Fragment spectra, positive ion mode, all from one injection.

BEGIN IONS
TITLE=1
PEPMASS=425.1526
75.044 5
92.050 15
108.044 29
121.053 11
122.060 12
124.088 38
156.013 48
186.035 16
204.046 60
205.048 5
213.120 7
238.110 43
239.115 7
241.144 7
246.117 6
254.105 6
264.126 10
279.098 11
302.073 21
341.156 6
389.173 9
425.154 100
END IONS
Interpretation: Ion formula probably C18H25N4O6S+. tR 159 s.
Peak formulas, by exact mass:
  425.154 precursor
  341.156 C16H25N2O4S+
  246.117 C11H20NO3S+
  238.110 C9H20NO4S+
  213.120 C5H17N4O5+
  156.013 C6H6NO2S+
  124.088 C6H10N3+
  122.060 C7H8NO+
  108.044 C6H6NO+
  92.050 C6H6N+
  75.044 C3H7O2+

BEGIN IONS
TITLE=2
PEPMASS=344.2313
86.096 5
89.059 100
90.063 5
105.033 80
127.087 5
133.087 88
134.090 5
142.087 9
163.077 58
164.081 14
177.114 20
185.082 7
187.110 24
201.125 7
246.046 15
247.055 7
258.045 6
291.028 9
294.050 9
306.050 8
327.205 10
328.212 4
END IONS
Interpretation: Likely heptaethylene glycol, OCCOCCOCCOCCOCCOCCOCCO (C14H30O8, [M+NH4]+). Class: Organooxygen compounds. tR 156 s.
Peak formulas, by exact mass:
  327.205 C14H31O8+
  187.110 C13H15O+
  185.082 C9H13O4+
  177.114 C8H17O4+ (piece *CCOCCOCCOCCO)
  163.077 C10H11O2+
  133.087 C6H13O3+ (piece *CCOCCOCCO)
  105.033 C7H5O+
  89.059 C4H9O2+ (piece *CCOCCO)
Candidates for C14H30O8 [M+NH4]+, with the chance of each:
  heptaethylene glycol, OCCOCCOCCOCCOCCOCCOCCO, p=0.84
  none of these, p=0.16

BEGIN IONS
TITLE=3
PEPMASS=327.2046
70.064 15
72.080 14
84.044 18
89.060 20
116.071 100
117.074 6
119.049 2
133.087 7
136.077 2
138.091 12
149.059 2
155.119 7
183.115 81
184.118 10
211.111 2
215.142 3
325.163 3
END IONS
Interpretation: Ion C15H27N4O4+, likely [M+H]+ of C15H26N4O4; structure open. This scan alone may not settle the call. tR 159 s.
Peak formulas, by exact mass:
  155.119 C8H15N2O+
  138.091 C8H12NO+
  116.071 C5H10NO2+
  84.044 C4H6NO+
  72.080 C4H10N+
  70.064 C4H8N+
Candidates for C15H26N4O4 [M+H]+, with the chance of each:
  CC=C(N)C(=O)N1CCCC1C(=O)NC(CCCCN)C(=O)O (in silico), p=0.11
  none of these, p=0.89

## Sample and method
Sample origin: Homo sapiens
Mass spectrometer: maXis
Preparation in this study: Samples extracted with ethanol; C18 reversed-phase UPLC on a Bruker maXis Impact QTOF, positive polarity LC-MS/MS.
Sample: clinical group: healthy late preterm infant; material: feces; method: C18 RP-UPLC maXis Impact positive mode
